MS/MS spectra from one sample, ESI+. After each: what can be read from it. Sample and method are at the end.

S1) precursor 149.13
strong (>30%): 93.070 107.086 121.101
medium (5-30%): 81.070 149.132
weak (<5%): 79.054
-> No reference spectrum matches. Formula: undetermined. It comes off at 23.1 min.

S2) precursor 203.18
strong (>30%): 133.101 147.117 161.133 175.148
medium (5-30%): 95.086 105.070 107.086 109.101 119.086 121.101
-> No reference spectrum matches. Formula: undetermined. Low-mass fragments fit 161.133 C12H17+, 147.117 C11H15+, 133.101 C10H13+, 121.101 C9H13+, 119.086 C9H11+, 109.101 C8H13+, 107.086 C8H11+, 95.086 C7H11+. It comes off at 12.2 min.

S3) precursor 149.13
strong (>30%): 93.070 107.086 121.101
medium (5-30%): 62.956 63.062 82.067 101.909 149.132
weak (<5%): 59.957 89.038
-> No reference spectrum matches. Formula: undetermined. It comes off at 23.6 min.

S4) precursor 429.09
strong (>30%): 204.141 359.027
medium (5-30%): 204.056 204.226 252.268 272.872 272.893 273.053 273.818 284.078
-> Likely siloxane background ion. A better scan would help confirm this. Estimated probability 0.93. It comes off at 31.4 min.

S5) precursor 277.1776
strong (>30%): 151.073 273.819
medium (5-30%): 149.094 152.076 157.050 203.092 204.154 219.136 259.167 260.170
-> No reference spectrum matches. Formula: undetermined. It comes off at 15.4 min.

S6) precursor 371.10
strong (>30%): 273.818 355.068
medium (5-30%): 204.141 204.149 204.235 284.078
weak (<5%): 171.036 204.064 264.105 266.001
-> Likely siloxane background ion. Estimated probability 0.95. It comes off at 33.6 min.

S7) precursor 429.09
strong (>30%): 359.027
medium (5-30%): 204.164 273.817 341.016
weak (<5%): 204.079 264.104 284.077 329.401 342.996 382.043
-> Likely siloxane background ion. Estimated probability 0.95. It comes off at 37.5 min.

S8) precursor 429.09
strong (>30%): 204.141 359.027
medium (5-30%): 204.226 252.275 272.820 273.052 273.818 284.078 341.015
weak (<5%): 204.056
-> Likely siloxane background ion. Estimated probability 0.95. It comes off at 32.2 min.

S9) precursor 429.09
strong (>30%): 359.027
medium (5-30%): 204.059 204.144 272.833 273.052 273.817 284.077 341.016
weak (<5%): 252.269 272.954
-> Likely siloxane background ion. Estimated probability 0.95. It comes off at 32.5 min.

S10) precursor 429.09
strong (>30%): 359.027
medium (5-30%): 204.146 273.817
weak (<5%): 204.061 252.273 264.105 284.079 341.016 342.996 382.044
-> Likely siloxane background ion. Estimated probability 0.95. It comes off at 33.4 min.

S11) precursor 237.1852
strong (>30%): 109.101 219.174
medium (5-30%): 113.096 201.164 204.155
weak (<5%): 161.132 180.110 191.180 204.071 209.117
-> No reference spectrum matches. Formula: undetermined. Low-mass fragments fit 113.096 C7H13O+, 109.101 C8H13+. It comes off at 15.7 min.

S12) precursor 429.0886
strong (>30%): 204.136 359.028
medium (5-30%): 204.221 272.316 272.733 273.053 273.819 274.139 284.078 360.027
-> Likely siloxane background ion. Estimated probability 0.95. It comes off at 30.7 min.

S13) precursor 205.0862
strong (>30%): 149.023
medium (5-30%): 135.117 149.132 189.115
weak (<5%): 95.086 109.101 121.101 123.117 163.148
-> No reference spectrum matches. Formula: undetermined. It comes off at 24.6 min.

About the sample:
Organism listed for the study: Bacteria
Instrument: LTQ Orbitrap
Sample: medium: ISP-2 broth with sea salt; material: fermentation extract (cells and resin, ethyl acetate); strain: isolate KP103; method: LTQ Orbitrap positive mode
Project: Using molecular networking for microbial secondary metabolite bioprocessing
Keywords: Actinomycetes, Bacillus
MassIVE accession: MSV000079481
